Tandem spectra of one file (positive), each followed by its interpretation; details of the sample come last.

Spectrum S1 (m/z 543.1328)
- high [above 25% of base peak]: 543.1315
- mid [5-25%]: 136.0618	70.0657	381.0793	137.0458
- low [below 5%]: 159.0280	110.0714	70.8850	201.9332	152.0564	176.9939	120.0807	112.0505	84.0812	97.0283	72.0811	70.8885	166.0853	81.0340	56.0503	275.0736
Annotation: Low-mass fragments fit 120.0807 C8H10N+, 112.0505 C4H6N3O+, 110.0714 C5H8N3+, 84.0812 C5H10N+, 72.0811 C4H10N+, 70.0657 C4H8N+. Possible markers: 70.0657 (proline immonium). No confident formula. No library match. Elutes at 0.4 min.

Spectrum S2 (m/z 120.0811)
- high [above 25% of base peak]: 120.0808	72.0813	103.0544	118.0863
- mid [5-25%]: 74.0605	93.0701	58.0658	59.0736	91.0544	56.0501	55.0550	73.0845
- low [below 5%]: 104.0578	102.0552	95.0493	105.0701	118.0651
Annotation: The ion is C8H10N+. Elutes at 0.4 min.

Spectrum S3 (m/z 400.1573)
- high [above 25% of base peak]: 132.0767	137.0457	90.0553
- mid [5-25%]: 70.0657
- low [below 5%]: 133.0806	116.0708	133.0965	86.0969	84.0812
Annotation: Low-mass fragments fit 90.0553 C3H8NO2+, 70.0657 C4H8N+. No confident formula. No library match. Elutes at 0.5 min.

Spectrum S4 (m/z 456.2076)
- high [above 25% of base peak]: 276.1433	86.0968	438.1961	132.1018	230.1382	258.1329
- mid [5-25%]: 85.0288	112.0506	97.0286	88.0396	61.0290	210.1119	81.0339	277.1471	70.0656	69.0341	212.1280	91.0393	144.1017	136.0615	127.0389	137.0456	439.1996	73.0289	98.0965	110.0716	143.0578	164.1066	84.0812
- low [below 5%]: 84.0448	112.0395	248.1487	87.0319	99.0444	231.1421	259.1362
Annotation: Ion C18H34NO12+, likely [M+H]+ of C18H33NO12; structure open. Estimated probability 0.95. Elutes at 0.5 min.
Candidates for C18H33NO12 [M+H]+, with the chance of each: CC(C)CC(NCC1(O)OC(CO)C(OC2OC(CO)C(O)C(O)C2O)C1O)C(=O)O 10% | CC(C)CC(NCC1(O)OCC(O)C(OC2OC(CO)C(O)C(O)C2O)C1O)C(=O)O 8% | not listed 82%
Peak assignments: 61.0290 C2H5O2+ | 69.0341 C4H5O+ | 70.0656 C4H8N+ | 73.0289 C3H5O2+ | 81.0339 C5H5O+ | 84.0448 C4H6NO+ | 84.0812 C5H10N+ | 85.0288 C4H5O2+ | 86.0968 C5H12N+ | 88.0396 C3H6NO2+ | 91.0393 C3H7O3+ | 97.0286 C5H5O2+ | 98.0965 C6H12N+ | 99.0444 C5H7O2+ | 112.0395 C5H6NO2+ | 127.0389 C6H7O3+ | 132.1018 C6H14NO2+ | 136.0615 C4H10NO4+ | 137.0456 C4H9O5+ | 144.1017 C7H14NO2+ | 164.1066 C10H14NO+ | 210.1119 C11H16NO3+ | 212.1280 C11H18NO3+ | 230.1382 C11H20NO4+ | 248.1487 C11H22NO5+ | 258.1329 C12H20NO5+ | 438.1961 C18H32NO11+ loss of H2O

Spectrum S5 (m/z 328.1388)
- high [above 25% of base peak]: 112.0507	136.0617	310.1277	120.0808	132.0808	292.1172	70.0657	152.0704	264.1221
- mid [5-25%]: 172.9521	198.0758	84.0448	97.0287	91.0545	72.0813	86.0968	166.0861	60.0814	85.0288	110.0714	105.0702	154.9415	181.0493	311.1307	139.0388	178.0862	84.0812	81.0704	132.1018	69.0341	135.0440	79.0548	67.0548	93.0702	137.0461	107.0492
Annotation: Best ion formula, uncertain: C15H22NO7+. Estimated probability 0.56. Elutes at 0.5 min.
Peak assignments: 60.0814 C3H10N+ | 67.0548 C5H7+ | 69.0341 C4H5O+ | 70.0657 C4H8N+ | 72.0813 C4H10N+ | 79.0548 C6H7+ | 81.0704 C6H9+ | 84.0448 C4H6NO+ | 84.0812 C5H10N+ | 85.0288 C4H5O2+ | 86.0968 C5H12N+ | 91.0545 C7H7+ | 93.0702 C7H9+ | 97.0287 C5H5O2+ | 105.0702 C8H9+ | 107.0492 C7H7O+ | 120.0808 C8H10N+ | 132.0808 C9H10N+ | 132.1018 C6H14NO2+ | 135.0440 C8H7O2+ | 136.0617 C4H10NO4+ | 139.0388 C7H7O3+ | 152.0704 C8H10NO2+ | 166.0861 C9H12NO2+ | 178.0862 C10H12NO2+ | 181.0493 C9H9O4+ | 198.0758 C9H12NO4+ | 292.1172 C15H18NO5+ loss of 2 H2O | 310.1277 C15H20NO6+ loss of H2O

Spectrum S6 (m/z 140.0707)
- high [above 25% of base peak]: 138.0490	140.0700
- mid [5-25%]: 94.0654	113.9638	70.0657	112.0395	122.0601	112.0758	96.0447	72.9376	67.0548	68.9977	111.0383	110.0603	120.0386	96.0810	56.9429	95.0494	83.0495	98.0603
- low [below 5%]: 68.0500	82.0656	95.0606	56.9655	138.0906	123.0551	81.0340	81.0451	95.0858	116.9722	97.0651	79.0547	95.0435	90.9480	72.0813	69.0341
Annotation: Best ion formula, uncertain: C7H10NO2+. This scan alone may not settle the call. Elutes at 0.5 min.

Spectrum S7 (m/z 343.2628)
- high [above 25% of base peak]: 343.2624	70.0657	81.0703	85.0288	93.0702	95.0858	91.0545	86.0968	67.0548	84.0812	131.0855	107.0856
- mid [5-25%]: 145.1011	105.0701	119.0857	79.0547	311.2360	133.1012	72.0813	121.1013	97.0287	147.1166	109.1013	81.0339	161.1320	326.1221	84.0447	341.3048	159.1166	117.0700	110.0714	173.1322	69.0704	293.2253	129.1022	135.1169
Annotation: Low-mass fragments fit 173.1322 C13H17+, 161.1320 C12H17+, 159.1166 C12H15+, 147.1166 C11H15+, 145.1011 C11H13+, 135.1169 C10H15+, 133.1012 C10H13+, 131.0855 C10H11+, 121.1013 C9H13+, 119.0857 C9H11+, 117.0700 C9H9+, 110.0714 C5H8N3+, 109.1013 C8H13+, 107.0856 C8H11+, 105.0701 C8H9+, 97.0287 C5H5O2+, 95.0858 C7H11+, 93.0702 C7H9+, 91.0545 C7H7+, 86.0968 C5H12N+, 85.0288 C4H5O2+, 84.0812 C5H10N+, 84.0447 C4H6NO+, 81.0703 C6H9+, 81.0339 C5H5O+, 79.0547 C6H7+, 72.0813 C4H10N+, 70.0657 C4H8N+, 69.0704 C5H9+, 67.0548 C5H7+. Possible markers: 110.0714 (histidine immonium), 91.0545 (benzyl or tropylium), 86.0968 (leucine or isoleucine immonium). No confident formula. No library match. Elutes at 0.5 min.

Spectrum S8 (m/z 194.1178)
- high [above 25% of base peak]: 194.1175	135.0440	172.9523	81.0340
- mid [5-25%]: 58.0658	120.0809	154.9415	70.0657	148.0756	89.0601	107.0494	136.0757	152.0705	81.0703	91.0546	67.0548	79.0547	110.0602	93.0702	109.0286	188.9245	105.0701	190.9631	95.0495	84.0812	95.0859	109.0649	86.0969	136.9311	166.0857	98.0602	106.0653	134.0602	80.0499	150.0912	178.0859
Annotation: Best ion formula, uncertain: C11H16NO2+. Estimated probability 0.84. Elutes at 0.5 min.
Peak assignments: 58.0658 C3H8N+ | 67.0548 C5H7+ | 70.0657 C4H8N+ | 79.0547 C6H7+ | 80.0499 C5H6N+ | 81.0340 C5H5O+ | 81.0703 C6H9+ | 84.0812 C5H10N+ | 86.0969 C5H12N+ | 91.0546 C7H7+ | 93.0702 C7H9+ | 95.0495 C6H7O+ loss of C5H9NO | 95.0859 C7H11+ loss of C4H5NO2 | 98.0602 C5H8NO+ loss of C6H8O | 105.0701 C8H9+ loss of C3H7NO2 | 106.0653 C7H8N+ loss of C4H8O2 | 107.0494 C7H7O+ loss of C4H9NO | 109.0286 C6H5O2+ loss of C5H11N | 109.0649 C7H9O+ loss of C4H7NO | 110.0602 C6H8NO+ loss of C5H8O | 120.0809 C8H10N+ loss of C3H6O2 | 134.0602 C8H8NO+ loss of C3H8O | 135.0440 C8H7O2+ loss of C3H9N | 136.0757 C8H10NO+ loss of C3H6O | 148.0756 C9H10NO+ loss of C2H6O | 150.0912 C9H12NO+ loss of C2H4O | 152.0705 C8H10NO2+ loss of C3H6 | 166.0857 C9H12NO2+ loss of C2H4 | 178.0859 C10H12NO2+ loss of CH4 | 194.1175 C11H16NO2+ precursor

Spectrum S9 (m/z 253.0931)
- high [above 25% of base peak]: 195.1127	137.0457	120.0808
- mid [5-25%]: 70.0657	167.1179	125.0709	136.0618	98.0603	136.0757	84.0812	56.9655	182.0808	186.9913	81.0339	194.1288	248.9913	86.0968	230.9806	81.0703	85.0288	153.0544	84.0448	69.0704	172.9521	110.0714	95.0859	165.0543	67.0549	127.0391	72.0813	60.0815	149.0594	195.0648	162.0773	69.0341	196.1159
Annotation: Best ion formula, uncertain: C10H13N4O4+. This scan alone may not settle the call. Estimated probability 0.83. Elutes at 0.5 min.
Candidates for C10H12N4O4 [M+H]+, with the chance of each: Deoxyinosine, O=c1[nH]cnc2c1ncn2C1CC(O)C(CO)O1 8% | O=c1[nH]cnc2c1cnn2C1OC(CO)CC1O 3% | not listed 89%
Peak assignments: 67.0549 C5H7+ | 69.0341 C4H5O+ | 69.0704 C5H9+ | 70.0657 C4H8N+ | 72.0813 C4H10N+ | 81.0339 C5H5O+ | 81.0703 C6H9+ | 84.0448 C4H6NO+ | 84.0812 C5H10N+ | 85.0288 C4H5O2+ | 95.0859 C7H11+ | 98.0603 C5H8NO+ | 110.0714 C5H8N3+ | 120.0808 C8H10N+ | 125.0709 C6H9N2O+ | 127.0391 C6H7O3+ | 136.0757 C8H10NO+ | 137.0457 C5H5N4O+ | 153.0544 C8H9O3+ | 182.0808 C9H12NO3+ loss of CHN3O

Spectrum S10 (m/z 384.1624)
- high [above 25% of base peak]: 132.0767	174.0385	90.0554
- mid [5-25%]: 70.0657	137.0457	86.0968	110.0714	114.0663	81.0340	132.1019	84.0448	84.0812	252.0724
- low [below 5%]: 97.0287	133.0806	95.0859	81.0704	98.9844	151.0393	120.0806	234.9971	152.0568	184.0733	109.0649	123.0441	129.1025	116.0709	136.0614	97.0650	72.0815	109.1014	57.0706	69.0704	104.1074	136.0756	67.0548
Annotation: Low-mass fragments fit 114.0663 C4H8N3O+, 110.0714 C5H8N3+, 90.0554 C3H8NO2+, 86.0968 C5H12N+, 84.0812 C5H10N+, 84.0448 C4H6NO+, 81.0340 C5H5O+, 70.0657 C4H8N+. Possible markers: 70.0657 (proline immonium). No confident formula. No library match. Elutes at 0.5 min.

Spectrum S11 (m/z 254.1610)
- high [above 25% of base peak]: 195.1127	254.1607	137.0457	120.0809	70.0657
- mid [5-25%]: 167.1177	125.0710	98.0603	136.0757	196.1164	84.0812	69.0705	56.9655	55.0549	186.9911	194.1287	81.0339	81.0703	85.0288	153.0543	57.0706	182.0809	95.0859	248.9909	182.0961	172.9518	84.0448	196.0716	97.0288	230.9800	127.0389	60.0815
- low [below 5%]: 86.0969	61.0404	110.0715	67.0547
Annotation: Best ion formula, uncertain: C11H20N5O2+. Estimated probability 0.66. Elutes at 0.5 min.
Candidates for C11H19N5O2 [M+H]+, with the chance of each: Verpacamide A, NC(N)=NCCCC1NC(=O)C2CCCN2C1=O 40% | not listed 60%
Peak assignments: 55.0549 C4H7+ | 57.0706 C4H9+ | 60.0815 C3H10N+ | 67.0547 C5H7+ | 69.0705 C5H9+ | 70.0657 C4H8N+ | 81.0339 C5H5O+ | 81.0703 C6H9+ | 84.0448 C4H6NO+ | 84.0812 C5H10N+ | 85.0288 C4H5O2+ | 86.0969 C5H12N+ | 95.0859 C7H11+ | 97.0288 C5H5O2+ | 98.0603 C5H8NO+ | 110.0715 C5H8N3+ | 120.0809 C8H10N+ | 125.0710 C6H9N2O+ | 136.0757 C8H10NO+ | 137.0457 C5H5N4O+ | 167.1177 C9H15N2O+ loss of C2H5N3O | 194.1287 C10H16N3O+ loss of CH4N2O | 195.1127 C10H15N2O2+ loss of CH5N3 | 254.1607 C11H20N5O2+ precursor

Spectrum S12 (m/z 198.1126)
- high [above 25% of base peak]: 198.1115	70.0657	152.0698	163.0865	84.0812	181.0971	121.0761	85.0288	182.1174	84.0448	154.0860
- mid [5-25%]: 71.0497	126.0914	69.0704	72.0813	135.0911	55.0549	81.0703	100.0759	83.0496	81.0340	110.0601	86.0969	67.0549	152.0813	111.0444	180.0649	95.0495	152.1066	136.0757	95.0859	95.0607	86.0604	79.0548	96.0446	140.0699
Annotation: Best ion formula, uncertain: C10H16NO3+. Estimated probability 0.79. Elutes at 0.5 min.
Peak assignments: 55.0549 C4H7+ | 67.0549 C5H7+ | 69.0704 C5H9+ | 70.0657 C4H8N+ | 71.0497 C4H7O+ | 72.0813 C4H10N+ | 79.0548 C6H7+ | 81.0340 C5H5O+ | 81.0703 C6H9+ | 83.0496 C5H7O+ | 84.0448 C4H6NO+ | 84.0812 C5H10N+ | 85.0288 C4H5O2+ | 86.0604 C4H8NO+ | 86.0969 C5H12N+ | 95.0495 C6H7O+ | 95.0859 C7H11+ | 96.0446 C5H6NO+ | 100.0759 C5H10NO+ loss of C5H6O2 | 110.0601 C6H8NO+ loss of C4H8O2 | 111.0444 C6H7O2+ loss of C4H9NO | 126.0914 C7H12NO+ loss of C3H4O2 | 136.0757 C8H10NO+ loss of C2H6O2 | 140.0699 C7H10NO2+ loss of C3H6O | 152.1066 C9H14NO+ loss of CH2O2 | 154.0860 C8H12NO2+ loss of C2H4O | 198.1115 C10H16NO3+ precursor

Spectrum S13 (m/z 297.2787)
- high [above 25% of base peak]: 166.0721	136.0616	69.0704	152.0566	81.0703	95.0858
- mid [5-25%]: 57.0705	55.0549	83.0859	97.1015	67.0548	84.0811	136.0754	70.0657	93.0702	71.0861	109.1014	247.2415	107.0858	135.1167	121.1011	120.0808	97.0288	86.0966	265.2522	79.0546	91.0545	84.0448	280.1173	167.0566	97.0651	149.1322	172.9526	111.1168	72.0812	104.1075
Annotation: Low-mass fragments fit 111.1168 C8H15+, 109.1014 C8H13+, 97.1015 C7H13+, 97.0651 C6H9O+, 97.0288 C5H5O2+, 95.0858 C7H11+, 93.0702 C7H9+, 91.0545 C7H7+, 86.0966 C5H12N+, 84.0811 C5H10N+, 84.0448 C4H6NO+, 83.0859 C6H11+, 81.0703 C6H9+, 79.0546 C6H7+, 72.0812 C4H10N+, 71.0861 C5H11+, 70.0657 C4H8N+, 69.0704 C5H9+, 67.0548 C5H7+, 57.0705 C4H9+, 55.0549 C4H7+. Possible markers: 84.0811 (lysine or pipecolate immonium), 70.0657 (proline immonium). No confident formula. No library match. Elutes at 0.6 min.

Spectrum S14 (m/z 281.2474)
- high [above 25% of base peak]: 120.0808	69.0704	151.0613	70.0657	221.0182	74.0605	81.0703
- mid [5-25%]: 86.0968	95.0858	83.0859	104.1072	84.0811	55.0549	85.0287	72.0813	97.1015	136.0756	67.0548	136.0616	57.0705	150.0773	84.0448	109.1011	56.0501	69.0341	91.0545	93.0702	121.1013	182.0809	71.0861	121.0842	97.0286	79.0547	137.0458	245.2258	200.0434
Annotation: Low-mass fragments fit 121.1013 C9H13+, 109.1011 C8H13+, 97.1015 C7H13+, 97.0286 C5H5O2+, 95.0858 C7H11+, 93.0702 C7H9+, 85.0287 C4H5O2+, 83.0859 C6H11+, 81.0703 C6H9+, 79.0547 C6H7+, 74.0605 C3H8NO+, 72.0813 C4H10N+, 71.0861 C5H11+, 70.0657 C4H8N+, 69.0704 C5H9+, 69.0341 C4H5O+, 67.0548 C5H7+, 57.0705 C4H9+, 56.0501 C3H6N+, 55.0549 C4H7+. Possible markers: 70.0657 (proline immonium). No confident formula. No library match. Elutes at 0.6 min.

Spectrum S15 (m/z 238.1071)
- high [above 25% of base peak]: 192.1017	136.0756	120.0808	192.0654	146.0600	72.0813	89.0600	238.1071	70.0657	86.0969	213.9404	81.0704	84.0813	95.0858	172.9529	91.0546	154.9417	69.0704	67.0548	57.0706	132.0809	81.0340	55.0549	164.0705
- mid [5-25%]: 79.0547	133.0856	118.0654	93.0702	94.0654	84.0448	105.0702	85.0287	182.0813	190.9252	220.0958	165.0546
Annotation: [M+H]+ of C12H15NO4; best candidate, uncertain: 3-(4-hydroxyphenyl)-2-(propanoylamino)propanoic acid, CCC(=O)NC(Cc1ccc(O)cc1)C(=O)O. Estimated probability 0.55. Elutes at 0.6 min.
Candidates for C12H15NO4 [M+H]+, with the chance of each: 3-(4-hydroxyphenyl)-2-(propanoylamino)propanoic acid, CCC(=O)NC(Cc1ccc(O)cc1)C(=O)O 55% | not listed 45%
Peak assignments: 55.0549 C4H7+ | 57.0706 C4H9+ | 67.0548 C5H7+ | 69.0704 C5H9+ | 70.0657 C4H8N+ | 72.0813 C4H10N+ | 79.0547 C6H7+ | 81.0340 C5H5O+ | 81.0704 C6H9+ | 84.0448 C4H6NO+ | 84.0813 C5H10N+ | 85.0287 C4H5O2+ | 86.0969 C5H12N+ | 89.0600 C4H9O2+ | 91.0546 C7H7+ | 93.0702 C7H9+ | 94.0654 C6H8N+ | 95.0858 C7H11+ | 105.0702 C8H9+ | 118.0654 C8H8N+ | 120.0808 C8H10N+ | 132.0809 C9H10N+ | 133.0856 C6H13O3+ | 136.0756 C8H10NO+ | 146.0600 C9H8NO+ loss of C3H8O3 | 164.0705 C9H10NO2+ loss of C3H6O2 | 165.0546 C9H9O3+ loss of C3H7NO | 182.0813 C9H12NO3+ loss of C3H4O | 192.0654 C10H10NO3+ loss of C2H6O | 192.1017 C11H14NO2+ loss of CH2O2 | 238.1071 C12H16NO4+ precursor

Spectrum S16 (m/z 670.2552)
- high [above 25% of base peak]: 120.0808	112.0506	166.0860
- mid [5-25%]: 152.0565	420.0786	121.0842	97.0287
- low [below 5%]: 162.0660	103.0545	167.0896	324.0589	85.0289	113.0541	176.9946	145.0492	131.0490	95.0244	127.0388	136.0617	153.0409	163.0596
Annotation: Low-mass fragments fit 120.0808 C8H10N+, 112.0506 C4H6N3O+, 97.0287 C5H5O2+. Possible markers: 120.0808 (phenylalanine immonium). No confident formula. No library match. Elutes at 0.6 min.

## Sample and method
Organism or sample type: Mus musculus
Acquired on: Q Exactive Plus
Treatment: infected, vehicle (water)
Strain: C3H/HeJ
Material: oesophagus
Health: acute Chagas disease
Method: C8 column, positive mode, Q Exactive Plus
Time: 17 days after infection
Project: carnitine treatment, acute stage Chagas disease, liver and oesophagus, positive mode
